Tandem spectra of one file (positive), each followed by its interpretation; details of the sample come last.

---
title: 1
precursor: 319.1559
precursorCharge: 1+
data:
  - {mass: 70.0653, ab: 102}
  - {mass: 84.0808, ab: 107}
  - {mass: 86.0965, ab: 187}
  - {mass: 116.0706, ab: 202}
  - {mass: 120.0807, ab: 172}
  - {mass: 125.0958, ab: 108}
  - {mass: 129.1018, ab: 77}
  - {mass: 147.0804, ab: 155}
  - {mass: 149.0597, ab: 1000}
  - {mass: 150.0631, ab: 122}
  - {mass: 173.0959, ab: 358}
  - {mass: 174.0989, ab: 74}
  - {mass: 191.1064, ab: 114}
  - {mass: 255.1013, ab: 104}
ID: By mass alone: 120.0807 C8H10N+, 116.0706 C5H10NO2+, 86.0965 C5H12N+, 84.0808 C5H10N+, 70.0653 C4H8N+. Possible markers: 120.0807 (phenylalanine immonium), 86.0965 (leucine or isoleucine immonium). Eluted at 128 s.

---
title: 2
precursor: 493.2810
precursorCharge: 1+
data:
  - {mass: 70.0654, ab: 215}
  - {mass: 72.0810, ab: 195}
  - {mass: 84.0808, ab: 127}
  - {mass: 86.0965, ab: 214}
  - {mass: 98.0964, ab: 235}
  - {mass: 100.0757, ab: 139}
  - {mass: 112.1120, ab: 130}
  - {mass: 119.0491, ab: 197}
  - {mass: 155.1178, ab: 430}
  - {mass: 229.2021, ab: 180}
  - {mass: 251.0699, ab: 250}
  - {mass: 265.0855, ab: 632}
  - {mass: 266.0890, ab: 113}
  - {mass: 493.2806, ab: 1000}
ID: [M+H]+ of C28H36N4O4; a weak lead is O=C1C2c3cc(ccc3OC2c2ccc(O)cc2)C2CC(O)=NCCCN1CCCCNCCCN2 or something close to it. (p = 0.51). Eluted at 128 s.
Ranked candidates for C28H36N4O4 [M+H]+: 35% O=C1C2c3cc(ccc3OC2c2ccc(O)cc2)C2CC(O)=NCCCN1CCCCNCCCN2 | 12% O=C1CC2NCCCNCCCCN(CCCN1)C(=O)C=Cc1ccc(O)c(c1)Oc1ccc2cc1 | 11% O=C1CC2NCCCNCCCCN(CCCN1)C(=O)C1c3c(cccc32)OC1c1ccc(O)cc1 | 6% O=C1CC2NCCCCNCCCN(CCCN1)C(=O)C1c3cc2ccc3OC1c1ccc(O)cc1 | 36% something else

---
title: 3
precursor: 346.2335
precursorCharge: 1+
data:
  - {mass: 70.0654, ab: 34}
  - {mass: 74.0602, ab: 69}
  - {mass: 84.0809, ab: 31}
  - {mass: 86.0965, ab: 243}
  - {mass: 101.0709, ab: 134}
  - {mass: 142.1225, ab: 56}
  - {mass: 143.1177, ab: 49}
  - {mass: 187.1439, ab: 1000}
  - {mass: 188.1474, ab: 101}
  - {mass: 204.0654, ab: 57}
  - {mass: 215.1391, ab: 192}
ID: Fragments: 187.1439 C9H19N2O2+, 86.0965 C5H12N+. [M+H]+ of C16H31N3O5; a weak lead is Thr-Leu-Ile, CCC(C)C(NC(=O)C(CC(C)C)NC(=O)C(N)C(C)O)C(=O)O or something close to it. (p = 0.52). Eluted at 129 s.
Ranked candidates for C16H31N3O5 [M+H]+: 13% Thr-Ile-Ile, CCC(C)C(NC(=O)C(NC(=O)C(N)C(C)O)C(C)CC)C(=O)O | 7% Thr-Ile-Leu, CCC(C)C(NC(=O)C(N)C(C)O)C(=O)NC(CC(C)C)C(=O)O | 5% Thr-Leu-Ile, CCC(C)C(NC(=O)C(CC(C)C)NC(=O)C(N)C(C)O)C(=O)O | 75% something else

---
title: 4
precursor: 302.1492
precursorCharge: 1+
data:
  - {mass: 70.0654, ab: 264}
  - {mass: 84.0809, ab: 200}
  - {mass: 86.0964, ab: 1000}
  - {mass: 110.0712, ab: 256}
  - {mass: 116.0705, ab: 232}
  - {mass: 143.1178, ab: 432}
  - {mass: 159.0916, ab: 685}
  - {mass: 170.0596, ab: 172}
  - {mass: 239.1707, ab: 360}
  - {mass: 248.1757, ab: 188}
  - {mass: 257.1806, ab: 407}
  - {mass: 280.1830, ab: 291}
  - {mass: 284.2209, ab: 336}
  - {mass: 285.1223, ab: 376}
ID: Likely trp-pro, NC(Cc1c[nH]c2ccccc12)C(=O)N1CCCC1C(=O)O or a close isomer (C16H19N3O3, [M+H]+). Class: Carboxylic acids and derivatives. This scan alone may not settle the call. (p = 0.79). Eluted at 129 s.
Ranked candidates for C16H19N3O3 [M+H]+: 79% trp-pro, NC(Cc1c[nH]c2ccccc12)C(=O)N1CCCC1C(=O)O | 21% something else

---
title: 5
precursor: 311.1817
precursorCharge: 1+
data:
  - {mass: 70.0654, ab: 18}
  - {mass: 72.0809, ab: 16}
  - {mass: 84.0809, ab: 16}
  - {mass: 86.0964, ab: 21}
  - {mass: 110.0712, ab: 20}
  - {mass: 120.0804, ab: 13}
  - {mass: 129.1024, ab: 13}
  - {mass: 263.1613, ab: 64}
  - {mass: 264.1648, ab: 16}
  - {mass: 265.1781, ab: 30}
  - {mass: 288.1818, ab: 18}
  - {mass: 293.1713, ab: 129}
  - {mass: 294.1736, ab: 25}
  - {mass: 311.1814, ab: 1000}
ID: Formula candidates: C12H27N2O7+ 0.14. Precursor loses H2O to 293.1713, CH2O2 to 265.1781. By mass alone: 120.0804 C8H10N+, 86.0964 C5H12N+, 84.0809 C5H10N+, 72.0809 C4H10N+, 70.0654 C4H8N+. Possible markers: 86.0964 (leucine or isoleucine immonium). Eluted at 130 s.

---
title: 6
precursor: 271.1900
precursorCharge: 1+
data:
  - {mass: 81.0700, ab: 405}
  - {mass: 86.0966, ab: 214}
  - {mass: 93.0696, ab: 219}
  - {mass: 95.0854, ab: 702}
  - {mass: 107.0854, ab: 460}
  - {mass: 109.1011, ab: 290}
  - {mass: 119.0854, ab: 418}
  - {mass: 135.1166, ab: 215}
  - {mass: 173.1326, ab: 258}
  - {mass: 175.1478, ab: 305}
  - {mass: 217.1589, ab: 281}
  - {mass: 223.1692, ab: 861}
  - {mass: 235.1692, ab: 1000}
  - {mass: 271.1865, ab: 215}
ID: Precursor loses 2 H2O to 235.1692, 3 H2O to 217.1589. By mass alone: 109.1011 C8H13+, 107.0854 C8H11+, 95.0854 C7H11+, 93.0696 C7H9+, 81.0700 C6H9+. Eluted at 130 s.

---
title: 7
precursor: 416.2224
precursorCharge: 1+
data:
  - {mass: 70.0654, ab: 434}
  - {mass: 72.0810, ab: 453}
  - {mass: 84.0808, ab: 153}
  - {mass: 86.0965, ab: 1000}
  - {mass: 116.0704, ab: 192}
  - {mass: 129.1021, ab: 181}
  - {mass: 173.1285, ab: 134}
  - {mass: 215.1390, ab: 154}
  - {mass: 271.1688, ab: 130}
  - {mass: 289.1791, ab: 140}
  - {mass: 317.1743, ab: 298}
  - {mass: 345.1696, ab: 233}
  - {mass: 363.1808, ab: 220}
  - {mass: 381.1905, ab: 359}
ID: By mass alone: 116.0704 C5H10NO2+, 86.0965 C5H12N+, 84.0808 C5H10N+, 72.0810 C4H10N+, 70.0654 C4H8N+. Possible markers: 86.0965 (leucine or isoleucine immonium), 84.0808 (lysine or pipecolate immonium), 70.0654 (proline immonium). Eluted at 130 s.

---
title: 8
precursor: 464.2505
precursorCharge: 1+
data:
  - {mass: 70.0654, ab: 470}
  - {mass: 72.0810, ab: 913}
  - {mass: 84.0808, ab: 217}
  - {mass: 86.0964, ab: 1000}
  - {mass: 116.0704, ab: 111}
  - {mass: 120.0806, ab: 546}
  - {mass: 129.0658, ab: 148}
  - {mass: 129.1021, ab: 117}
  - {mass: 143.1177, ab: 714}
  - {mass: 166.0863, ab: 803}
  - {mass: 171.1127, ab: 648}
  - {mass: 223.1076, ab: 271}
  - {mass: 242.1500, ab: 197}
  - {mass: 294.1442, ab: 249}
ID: By mass alone: 120.0806 C8H10N+, 86.0964 C5H12N+, 84.0808 C5H10N+, 72.0810 C4H10N+, 70.0654 C4H8N+. Possible markers: 120.0806 (phenylalanine immonium), 86.0964 (leucine or isoleucine immonium), 84.0808 (lysine or pipecolate immonium). Eluted at 130 s.

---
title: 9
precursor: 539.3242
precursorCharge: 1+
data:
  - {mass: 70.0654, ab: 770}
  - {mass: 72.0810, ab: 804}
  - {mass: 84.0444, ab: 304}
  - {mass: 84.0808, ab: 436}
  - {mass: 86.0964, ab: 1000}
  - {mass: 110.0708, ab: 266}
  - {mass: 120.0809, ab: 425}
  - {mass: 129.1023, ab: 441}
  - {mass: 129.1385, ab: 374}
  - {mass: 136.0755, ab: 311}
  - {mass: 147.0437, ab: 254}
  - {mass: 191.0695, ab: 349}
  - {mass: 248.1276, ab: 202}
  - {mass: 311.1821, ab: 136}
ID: C30H43N4O5+; most likely C30H42N4O5 as [M+H]+. No structure assigned. This scan alone may not settle the call. (p = 0.76). Eluted at 131 s.

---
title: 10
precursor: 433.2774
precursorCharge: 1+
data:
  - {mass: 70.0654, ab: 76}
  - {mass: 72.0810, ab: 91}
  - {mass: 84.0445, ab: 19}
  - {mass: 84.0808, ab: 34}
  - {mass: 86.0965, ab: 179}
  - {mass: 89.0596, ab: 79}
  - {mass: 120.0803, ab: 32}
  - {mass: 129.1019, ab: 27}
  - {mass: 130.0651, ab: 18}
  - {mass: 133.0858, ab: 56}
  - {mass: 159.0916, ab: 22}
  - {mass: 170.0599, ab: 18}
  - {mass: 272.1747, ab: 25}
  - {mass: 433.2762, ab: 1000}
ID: By mass alone: 89.0596 C4H9O2+, 86.0965 C5H12N+, 84.0808 C5H10N+, 72.0810 C4H10N+, 70.0654 C4H8N+. Possible markers: 89.0596 (polyethylene glycol unit), 86.0965 (leucine or isoleucine immonium), 84.0808 (lysine or pipecolate immonium). Eluted at 131 s.

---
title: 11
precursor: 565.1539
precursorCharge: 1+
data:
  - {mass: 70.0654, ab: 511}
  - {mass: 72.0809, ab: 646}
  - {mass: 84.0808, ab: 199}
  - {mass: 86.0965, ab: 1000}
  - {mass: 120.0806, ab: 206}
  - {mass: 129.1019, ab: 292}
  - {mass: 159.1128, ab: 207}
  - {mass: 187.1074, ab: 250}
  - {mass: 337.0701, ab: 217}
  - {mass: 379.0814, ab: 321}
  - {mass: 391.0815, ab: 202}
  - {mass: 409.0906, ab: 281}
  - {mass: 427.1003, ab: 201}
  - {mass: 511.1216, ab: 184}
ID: Precursor loses 3 H2O to 511.1216. By mass alone: 120.0806 C8H10N+, 86.0965 C5H12N+, 84.0808 C5H10N+, 72.0809 C4H10N+, 70.0654 C4H8N+. Possible markers: 120.0806 (phenylalanine immonium), 86.0965 (leucine or isoleucine immonium), 84.0808 (lysine or pipecolate immonium). Eluted at 132 s.

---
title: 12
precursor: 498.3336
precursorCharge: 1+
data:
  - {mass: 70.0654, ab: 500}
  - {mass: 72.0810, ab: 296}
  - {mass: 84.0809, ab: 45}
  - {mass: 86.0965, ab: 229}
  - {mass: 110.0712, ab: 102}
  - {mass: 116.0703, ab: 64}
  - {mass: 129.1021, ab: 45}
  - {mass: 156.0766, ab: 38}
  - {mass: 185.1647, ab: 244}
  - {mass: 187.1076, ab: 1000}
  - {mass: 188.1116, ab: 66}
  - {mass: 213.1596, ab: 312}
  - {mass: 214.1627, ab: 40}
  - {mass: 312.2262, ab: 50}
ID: By mass alone: 116.0703 C5H10NO2+, 86.0965 C5H12N+, 72.0810 C4H10N+, 70.0654 C4H8N+. Possible markers: 86.0965 (leucine or isoleucine immonium), 70.0654 (proline immonium). Eluted at 132 s.

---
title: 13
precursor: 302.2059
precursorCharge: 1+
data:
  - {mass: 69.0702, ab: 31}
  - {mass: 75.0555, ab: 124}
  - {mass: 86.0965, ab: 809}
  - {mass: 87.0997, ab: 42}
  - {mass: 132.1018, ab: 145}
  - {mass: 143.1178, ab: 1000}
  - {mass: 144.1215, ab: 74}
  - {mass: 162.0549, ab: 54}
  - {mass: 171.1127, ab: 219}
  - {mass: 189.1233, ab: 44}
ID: Fragment formulas: 171.1127 C8H15N2O2+, 143.1178 C7H15N2O+, 86.0965 C5H12N+. [M+H]+ of C14H27N3O4; a weak lead is Gly-Leu-Ile, CCC(C)C(NC(=O)C(CC(C)C)NC(=O)CN)C(=O)O or something close to it. (p = 0.50). Eluted at 132 s.
Ranked candidates for C14H27N3O4 [M+H]+: 17% Gly-Ile-Ile, CCC(C)C(NC(=O)C(NC(=O)CN)C(C)CC)C(=O)O | 5% Gly-Leu-Ile, CCC(C)C(NC(=O)C(CC(C)C)NC(=O)CN)C(=O)O | 4% Gly-Ile-Leu, CCC(C)C(NC(=O)CN)C(=O)NC(CC(C)C)C(=O)O | 74% something else

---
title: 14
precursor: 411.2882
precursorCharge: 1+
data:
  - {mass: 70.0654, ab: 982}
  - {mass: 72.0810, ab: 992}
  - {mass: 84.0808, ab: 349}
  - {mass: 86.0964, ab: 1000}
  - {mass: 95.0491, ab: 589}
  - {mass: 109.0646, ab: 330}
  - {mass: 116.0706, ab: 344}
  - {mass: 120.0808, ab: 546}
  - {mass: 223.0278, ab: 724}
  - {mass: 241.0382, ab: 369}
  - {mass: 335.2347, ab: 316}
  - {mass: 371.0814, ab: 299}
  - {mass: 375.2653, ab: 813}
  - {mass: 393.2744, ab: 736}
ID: Formula candidates: C19H43N2O5S+ 0.39. Precursor loses 2 H2O to 375.2653. By mass alone: 120.0808 C8H10N+, 86.0964 C5H12N+, 84.0808 C5H10N+, 72.0810 C4H10N+, 70.0654 C4H8N+. Possible markers: 120.0808 (phenylalanine immonium), 86.0964 (leucine or isoleucine immonium), 84.0808 (lysine or pipecolate immonium). Eluted at 134 s.

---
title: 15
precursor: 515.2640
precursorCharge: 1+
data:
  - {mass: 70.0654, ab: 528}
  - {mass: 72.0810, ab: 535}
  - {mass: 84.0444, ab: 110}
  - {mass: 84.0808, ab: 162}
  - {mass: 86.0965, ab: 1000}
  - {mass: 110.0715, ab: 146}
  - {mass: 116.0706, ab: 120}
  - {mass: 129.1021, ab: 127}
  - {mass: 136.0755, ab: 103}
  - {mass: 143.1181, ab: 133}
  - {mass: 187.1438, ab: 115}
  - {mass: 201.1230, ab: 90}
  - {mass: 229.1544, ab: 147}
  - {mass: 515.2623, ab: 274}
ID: By mass alone: 116.0706 C5H10NO2+, 86.0965 C5H12N+, 84.0808 C5H10N+, 72.0810 C4H10N+, 70.0654 C4H8N+. Possible markers: 86.0965 (leucine or isoleucine immonium), 84.0808 (lysine or pipecolate immonium), 70.0654 (proline immonium). Eluted at 134 s.

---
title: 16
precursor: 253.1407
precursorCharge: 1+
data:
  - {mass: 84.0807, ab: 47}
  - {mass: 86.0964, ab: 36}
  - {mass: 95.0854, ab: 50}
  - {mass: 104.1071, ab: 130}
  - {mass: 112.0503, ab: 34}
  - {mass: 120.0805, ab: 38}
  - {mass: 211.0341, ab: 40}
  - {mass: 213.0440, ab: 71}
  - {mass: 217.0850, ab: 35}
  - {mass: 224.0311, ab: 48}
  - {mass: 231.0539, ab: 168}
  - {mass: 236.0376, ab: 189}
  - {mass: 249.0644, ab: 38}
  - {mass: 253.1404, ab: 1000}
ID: By mass alone: 120.0805 C8H10N+, 104.1071 C5H14NO+, 95.0854 C7H11+, 86.0964 C5H12N+, 84.0807 C5H10N+. Possible markers: 120.0805 (phenylalanine immonium), 104.1071 (choline), 86.0964 (leucine or isoleucine immonium). Eluted at 134 s.

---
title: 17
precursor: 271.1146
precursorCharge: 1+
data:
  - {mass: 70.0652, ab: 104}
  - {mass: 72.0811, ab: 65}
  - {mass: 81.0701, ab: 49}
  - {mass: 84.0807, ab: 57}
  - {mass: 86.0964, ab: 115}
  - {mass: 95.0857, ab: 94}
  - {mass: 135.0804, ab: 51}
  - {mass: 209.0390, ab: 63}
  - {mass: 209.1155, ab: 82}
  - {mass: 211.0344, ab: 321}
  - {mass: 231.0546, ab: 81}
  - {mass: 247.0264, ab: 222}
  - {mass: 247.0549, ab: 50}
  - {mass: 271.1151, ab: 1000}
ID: By mass alone: 95.0857 C7H11+, 86.0964 C5H12N+, 84.0807 C5H10N+, 81.0701 C6H9+, 70.0652 C4H8N+. Possible markers: 86.0964 (leucine or isoleucine immonium), 84.0807 (lysine or pipecolate immonium), 70.0652 (proline immonium). Eluted at 134 s.

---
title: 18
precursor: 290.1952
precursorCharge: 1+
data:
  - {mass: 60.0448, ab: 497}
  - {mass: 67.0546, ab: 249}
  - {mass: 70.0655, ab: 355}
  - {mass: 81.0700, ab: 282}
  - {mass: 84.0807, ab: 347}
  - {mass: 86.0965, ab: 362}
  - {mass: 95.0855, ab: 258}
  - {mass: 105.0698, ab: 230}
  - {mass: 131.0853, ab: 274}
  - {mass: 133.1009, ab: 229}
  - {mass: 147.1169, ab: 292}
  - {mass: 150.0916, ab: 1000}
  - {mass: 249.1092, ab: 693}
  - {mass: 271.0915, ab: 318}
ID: Ion formula probably C14H28NO5+. This ion alone may not settle the call. (p = 0.64). Eluted at 135 s.

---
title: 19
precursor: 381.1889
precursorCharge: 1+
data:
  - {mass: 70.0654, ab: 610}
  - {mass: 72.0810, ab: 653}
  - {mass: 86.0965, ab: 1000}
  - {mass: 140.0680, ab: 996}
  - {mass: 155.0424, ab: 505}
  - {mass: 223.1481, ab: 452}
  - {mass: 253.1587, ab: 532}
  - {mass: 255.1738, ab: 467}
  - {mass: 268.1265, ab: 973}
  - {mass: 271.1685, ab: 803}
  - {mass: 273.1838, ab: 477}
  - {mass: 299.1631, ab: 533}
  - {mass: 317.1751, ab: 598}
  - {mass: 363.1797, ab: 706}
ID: Precursor loses H2O to 363.1797, CH2O2 + H2O to 317.1751. By mass alone: 86.0965 C5H12N+, 72.0810 C4H10N+, 70.0654 C4H8N+. Possible markers: 86.0965 (leucine or isoleucine immonium), 70.0654 (proline immonium). Eluted at 135 s.

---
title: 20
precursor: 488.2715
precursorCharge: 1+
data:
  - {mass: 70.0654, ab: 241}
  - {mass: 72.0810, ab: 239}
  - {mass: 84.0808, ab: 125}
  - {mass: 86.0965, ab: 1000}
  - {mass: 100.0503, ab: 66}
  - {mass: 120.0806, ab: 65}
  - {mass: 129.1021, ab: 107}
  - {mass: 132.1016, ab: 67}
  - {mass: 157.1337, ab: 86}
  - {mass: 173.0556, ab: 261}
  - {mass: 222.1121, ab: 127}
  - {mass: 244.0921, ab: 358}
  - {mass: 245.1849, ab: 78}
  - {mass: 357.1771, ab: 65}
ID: Assigned ions: 244.0921 C9H14N3O5+, 222.1121 C12H16NO3+, 173.0556 C6H9N2O4+, 86.0965 C5H12N+, 72.0810 C4H10N+, 70.0654 C4H8N+. Ion formula probably C21H38N5O8+. (p = 0.61). Eluted at 135 s.

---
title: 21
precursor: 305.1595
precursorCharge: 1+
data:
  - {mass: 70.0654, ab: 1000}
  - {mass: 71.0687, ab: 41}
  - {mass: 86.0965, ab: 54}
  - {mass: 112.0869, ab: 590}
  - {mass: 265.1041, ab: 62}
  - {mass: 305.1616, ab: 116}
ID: Ion formula probably C15H21N4O3+. (p = 0.54). Eluted at 136 s.
Ranked candidates for C15H20N4O3 [M+H]+: 13% COc1cc(C=CC(=O)NC2CCCN2C(=N)N)ccc1O (in silico) | 87% something else

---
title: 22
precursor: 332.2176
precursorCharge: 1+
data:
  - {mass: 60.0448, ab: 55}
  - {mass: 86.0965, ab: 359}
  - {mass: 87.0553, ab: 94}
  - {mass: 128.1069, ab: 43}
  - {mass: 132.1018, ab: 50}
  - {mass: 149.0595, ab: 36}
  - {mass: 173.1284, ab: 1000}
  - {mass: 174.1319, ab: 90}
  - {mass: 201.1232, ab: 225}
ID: [M+H]+ of C15H29N3O5; a weak lead is Ser-Ile-Leu, CCC(C)C(NC(=O)C(N)CO)C(=O)NC(CC(C)C)C(=O)O or something close to it. Class: Carboxylic acids and derivatives. (p = 0.51). Eluted at 136 s.
Ranked candidates for C15H29N3O5 [M+H]+: 16% Ser-Ile-Ile, CCC(C)C(NC(=O)C(NC(=O)C(N)CO)C(C)CC)C(=O)O | 10% Ser-Ile-Leu, CCC(C)C(NC(=O)C(N)CO)C(=O)NC(CC(C)C)C(=O)O | 4% Ser-Leu-Leu, CC(C)CC(NC(=O)C(CC(C)C)NC(=O)C(N)CO)C(=O)O | 4% Ser-Leu-Ile, CCC(C)C(NC(=O)C(CC(C)C)NC(=O)C(N)CO)C(=O)O | 66% something else

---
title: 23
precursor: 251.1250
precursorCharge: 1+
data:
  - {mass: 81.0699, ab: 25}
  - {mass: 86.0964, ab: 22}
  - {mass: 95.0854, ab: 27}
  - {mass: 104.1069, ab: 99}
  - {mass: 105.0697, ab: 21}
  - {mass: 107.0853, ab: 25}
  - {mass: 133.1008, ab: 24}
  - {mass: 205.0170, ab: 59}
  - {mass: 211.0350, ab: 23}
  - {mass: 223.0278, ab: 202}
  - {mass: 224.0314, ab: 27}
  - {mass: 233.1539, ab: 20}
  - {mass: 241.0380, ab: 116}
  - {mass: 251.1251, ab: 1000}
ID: By mass alone: 107.0853 C8H11+, 104.1069 C5H14NO+, 95.0854 C7H11+, 86.0964 C5H12N+, 81.0699 C6H9+. Possible markers: 104.1069 (choline). Eluted at 136 s.

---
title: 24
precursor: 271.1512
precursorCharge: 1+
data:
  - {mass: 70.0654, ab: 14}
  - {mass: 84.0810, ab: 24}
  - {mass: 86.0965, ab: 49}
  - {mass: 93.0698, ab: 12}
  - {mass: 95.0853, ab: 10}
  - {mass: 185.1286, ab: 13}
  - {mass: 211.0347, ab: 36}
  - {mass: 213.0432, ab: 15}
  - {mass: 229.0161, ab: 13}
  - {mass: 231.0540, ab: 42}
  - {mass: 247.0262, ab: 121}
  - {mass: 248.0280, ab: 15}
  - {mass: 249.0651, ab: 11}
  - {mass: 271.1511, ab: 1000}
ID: By mass alone: 95.0853 C7H11+, 93.0698 C7H9+, 86.0965 C5H12N+, 84.0810 C5H10N+, 70.0654 C4H8N+. Possible markers: 86.0965 (leucine or isoleucine immonium), 84.0810 (lysine or pipecolate immonium). Eluted at 136 s.

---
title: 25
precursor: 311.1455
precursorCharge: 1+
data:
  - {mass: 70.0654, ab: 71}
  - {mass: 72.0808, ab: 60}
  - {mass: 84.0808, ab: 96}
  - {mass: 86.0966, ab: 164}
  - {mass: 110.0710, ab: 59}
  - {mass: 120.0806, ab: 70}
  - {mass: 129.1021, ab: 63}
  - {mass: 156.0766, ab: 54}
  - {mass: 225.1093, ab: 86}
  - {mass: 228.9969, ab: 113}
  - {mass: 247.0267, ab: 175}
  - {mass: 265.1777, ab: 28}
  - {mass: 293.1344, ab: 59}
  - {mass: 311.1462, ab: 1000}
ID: Precursor loses H2O to 293.1344. By mass alone: 120.0806 C8H10N+, 86.0966 C5H12N+, 84.0808 C5H10N+, 72.0808 C4H10N+, 70.0654 C4H8N+. Possible markers: 120.0806 (phenylalanine immonium), 86.0966 (leucine or isoleucine immonium), 84.0808 (lysine or pipecolate immonium). Eluted at 137 s.

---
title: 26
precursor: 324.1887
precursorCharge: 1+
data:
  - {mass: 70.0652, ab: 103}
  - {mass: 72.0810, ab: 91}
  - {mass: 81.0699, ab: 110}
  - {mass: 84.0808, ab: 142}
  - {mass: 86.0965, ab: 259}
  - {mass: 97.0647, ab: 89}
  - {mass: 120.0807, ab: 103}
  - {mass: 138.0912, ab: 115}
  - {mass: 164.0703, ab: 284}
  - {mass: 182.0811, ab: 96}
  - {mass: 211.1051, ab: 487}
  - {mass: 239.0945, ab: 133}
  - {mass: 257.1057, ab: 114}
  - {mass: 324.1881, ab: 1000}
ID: Fragments: 211.1051 C8H16N2NaO3+, 164.0703 C9H10NO2+, 138.0912 C8H12NO+, 86.0965 C5H12N+, 84.0808 C5H10N+, 81.0699 C6H9+. C14H27N3NaO4+; most likely C14H27N3O4 as [M+Na]+. No structure assigned. (p = 0.74). Eluted at 138 s.

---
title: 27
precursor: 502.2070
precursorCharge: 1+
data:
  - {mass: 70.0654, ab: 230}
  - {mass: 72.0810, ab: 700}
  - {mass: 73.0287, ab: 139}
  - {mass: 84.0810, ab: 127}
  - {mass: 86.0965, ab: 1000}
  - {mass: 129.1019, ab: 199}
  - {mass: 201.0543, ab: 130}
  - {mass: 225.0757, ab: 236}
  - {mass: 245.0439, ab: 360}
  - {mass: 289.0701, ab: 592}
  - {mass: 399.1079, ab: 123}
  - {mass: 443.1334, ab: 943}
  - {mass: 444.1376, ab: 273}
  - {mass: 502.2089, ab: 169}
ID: Precursor loses C3H9N to 443.1334. By mass alone: 86.0965 C5H12N+, 84.0810 C5H10N+, 73.0287 C3H5O2+, 72.0810 C4H10N+, 70.0654 C4H8N+. Possible markers: 86.0965 (leucine or isoleucine immonium), 70.0654 (proline immonium). Eluted at 138 s.

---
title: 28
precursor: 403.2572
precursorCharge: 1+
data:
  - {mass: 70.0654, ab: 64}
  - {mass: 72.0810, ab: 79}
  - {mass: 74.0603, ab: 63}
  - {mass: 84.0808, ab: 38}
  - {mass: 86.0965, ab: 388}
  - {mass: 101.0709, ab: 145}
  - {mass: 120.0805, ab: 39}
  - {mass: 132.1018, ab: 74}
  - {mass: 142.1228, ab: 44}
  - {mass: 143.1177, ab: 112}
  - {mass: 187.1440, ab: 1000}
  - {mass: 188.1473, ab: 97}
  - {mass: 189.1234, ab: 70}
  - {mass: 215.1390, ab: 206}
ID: Assigned ions: 215.1390 C10H19N2O3+, 187.1440 C9H19N2O2+, 143.1177 C7H15N2O+, 101.0709 C4H9N2O+, 86.0965 C5H12N+, 72.0810 C4H10N+. Ion formula probably C18H35N4O6+. (p = 0.59). Eluted at 139 s.

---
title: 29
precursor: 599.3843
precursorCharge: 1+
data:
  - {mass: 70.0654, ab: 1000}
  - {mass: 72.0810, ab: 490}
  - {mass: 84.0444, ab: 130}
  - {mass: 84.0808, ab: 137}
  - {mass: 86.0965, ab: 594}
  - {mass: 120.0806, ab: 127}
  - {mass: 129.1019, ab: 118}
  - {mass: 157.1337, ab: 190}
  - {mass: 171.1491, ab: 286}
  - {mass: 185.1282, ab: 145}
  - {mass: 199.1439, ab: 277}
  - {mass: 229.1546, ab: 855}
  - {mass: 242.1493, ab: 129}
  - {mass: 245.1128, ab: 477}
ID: By mass alone: 86.0965 C5H12N+, 84.0808 C5H10N+, 84.0444 C4H6NO+, 72.0810 C4H10N+, 70.0654 C4H8N+. Possible markers: 86.0965 (leucine or isoleucine immonium), 70.0654 (proline immonium). Eluted at 139 s.

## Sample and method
Species: Mus musculus
Mass spectrometer: Q Exactive
Method: C18 UHPLC, Q Exactive, positive mode
Material: feces
Strain: C57BL/6N
Study: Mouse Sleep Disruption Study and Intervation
